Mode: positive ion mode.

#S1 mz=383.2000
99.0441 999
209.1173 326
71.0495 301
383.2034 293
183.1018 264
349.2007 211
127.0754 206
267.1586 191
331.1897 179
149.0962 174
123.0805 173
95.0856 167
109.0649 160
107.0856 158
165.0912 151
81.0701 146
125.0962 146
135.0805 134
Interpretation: Small ions: 107.0856 C8H11+, 95.0856 C7H11+, 81.0701 C6H9+. Formula candidates: C19H31N2O4S+ (90% of fragment height). tR 2.8 min.

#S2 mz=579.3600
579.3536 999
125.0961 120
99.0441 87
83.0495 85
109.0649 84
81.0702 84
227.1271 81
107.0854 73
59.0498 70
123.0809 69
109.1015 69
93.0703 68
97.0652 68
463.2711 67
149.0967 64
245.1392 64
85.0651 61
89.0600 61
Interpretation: Small ions: 149.0967 C10H13O+, 109.1015 C8H13+, 107.0854 C8H11+, 93.0703 C7H9+, 89.0600 C4H9O2+, 81.0702 C6H9+, 59.0498 C3H7O+. Commonly read as 89.0600 (polyethylene glycol unit), though other structures fit. tR 2.8 min.

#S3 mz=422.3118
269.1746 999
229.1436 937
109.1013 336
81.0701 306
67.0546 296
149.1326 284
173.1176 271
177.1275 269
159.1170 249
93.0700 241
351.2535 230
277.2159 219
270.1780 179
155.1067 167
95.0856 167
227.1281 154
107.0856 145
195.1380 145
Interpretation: Composition C21H44NO7+; not identified further. Confidence 0.95. tR 2.8 min.
Peak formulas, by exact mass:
  67.0546 C5H7+
  81.0701 C6H9+
  93.0700 C7H9+
  95.0856 C7H11+
  107.0856 C8H11+
  109.1013 C8H13+
  149.1326 C11H17+
  155.1067 C9H15O2+
  159.1170 C12H15+
  173.1176 C9H17O3+
  177.1275 C12H17O+
  195.1380 C12H19O2+
  227.1281 C12H19O4+
  229.1436 C12H21O4+
  277.2159 C18H29O2+
  351.2535 C21H35O4+ (H9NO3 lost)

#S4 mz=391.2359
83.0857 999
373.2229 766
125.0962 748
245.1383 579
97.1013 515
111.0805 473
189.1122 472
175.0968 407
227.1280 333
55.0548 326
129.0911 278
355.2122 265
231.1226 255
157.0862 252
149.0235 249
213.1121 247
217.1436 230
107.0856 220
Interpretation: Ion formula probably C19H35O8+. tR 2.8 min.
Peak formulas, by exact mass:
  55.0548 C4H7+
  83.0857 C6H11+
  97.1013 C7H13+
  107.0856 C8H11+
  111.0805 C7H11O+
  129.0911 C7H13O2+
  149.0235 C8H5O3+
  157.0862 C8H13O3+
  175.0968 C8H15O4+
  189.1122 C9H17O4+
  213.1121 C11H17O4+
  217.1436 C11H21O4+
  227.1280 C12H19O4+
  231.1226 C11H19O5+
  245.1383 C12H21O5+
  355.2122 C19H31O6+ (2 H2O lost)
  373.2229 C19H33O7+ (H2O lost)

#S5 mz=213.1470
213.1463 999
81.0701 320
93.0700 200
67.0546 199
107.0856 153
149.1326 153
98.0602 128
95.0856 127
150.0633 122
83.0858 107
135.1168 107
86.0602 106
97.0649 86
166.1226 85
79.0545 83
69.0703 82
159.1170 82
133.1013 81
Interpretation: Small ions: 149.1326 C11H17+, 135.1168 C10H15+, 107.0856 C8H11+, 95.0856 C7H11+, 93.0700 C7H9+, 83.0858 C6H11+, 81.0701 C6H9+, 79.0545 C6H7+, 69.0703 C5H9+, 67.0546 C5H7+. tR 2.8 min.

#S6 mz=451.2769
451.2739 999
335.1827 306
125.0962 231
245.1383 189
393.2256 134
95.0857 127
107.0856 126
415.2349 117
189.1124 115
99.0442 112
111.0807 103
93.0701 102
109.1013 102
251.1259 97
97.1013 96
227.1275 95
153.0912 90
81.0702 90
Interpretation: Small ions: 109.1013 C8H13+, 107.0856 C8H11+, 97.1013 C7H13+, 95.0857 C7H11+, 93.0701 C7H9+, 81.0702 C6H9+. tR 2.8 min.

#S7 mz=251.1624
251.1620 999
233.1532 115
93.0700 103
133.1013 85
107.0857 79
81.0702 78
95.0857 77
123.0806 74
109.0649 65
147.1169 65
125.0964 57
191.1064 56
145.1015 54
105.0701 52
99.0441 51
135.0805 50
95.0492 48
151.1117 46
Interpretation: Ion formula probably C13H24NaO3+. Confidence 0.81. tR 2.8 min.
Peak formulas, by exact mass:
  81.0702 C6H9+
  93.0700 C7H9+
  95.0492 C6H7O+
  95.0857 C7H11+
  99.0441 C5H7O2+
  105.0701 C8H9+
  107.0857 C8H11+
  109.0649 C7H9O+
  133.1013 C10H13+
  135.0805 C9H11O+
  145.1015 C11H13+
  147.1169 C11H15+
  151.1117 C10H15O+
  251.1620 precursor

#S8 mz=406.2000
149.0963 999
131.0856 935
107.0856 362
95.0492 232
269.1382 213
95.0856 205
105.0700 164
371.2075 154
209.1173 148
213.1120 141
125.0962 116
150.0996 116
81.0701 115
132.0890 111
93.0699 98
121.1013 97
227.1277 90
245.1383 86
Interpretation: Small ions: 131.0856 C10H11+, 121.1013 C9H13+, 107.0856 C8H11+, 105.0700 C8H9+, 95.0856 C7H11+, 93.0699 C7H9+, 81.0701 C6H9+. Formula candidates: C17H32N3O6S+ (100% of fragment height). tR 2.8 min.

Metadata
Organism: Homo sapiens
Acquired on: Q Exactive
Study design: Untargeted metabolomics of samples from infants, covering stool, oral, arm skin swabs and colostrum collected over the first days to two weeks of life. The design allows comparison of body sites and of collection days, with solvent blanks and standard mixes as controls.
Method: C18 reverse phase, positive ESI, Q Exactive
Material: arm skin swab
Time: day 2
Extract: ethanol-water (9:1)
Keywords: SEED, untargeted metabolomics, fecal
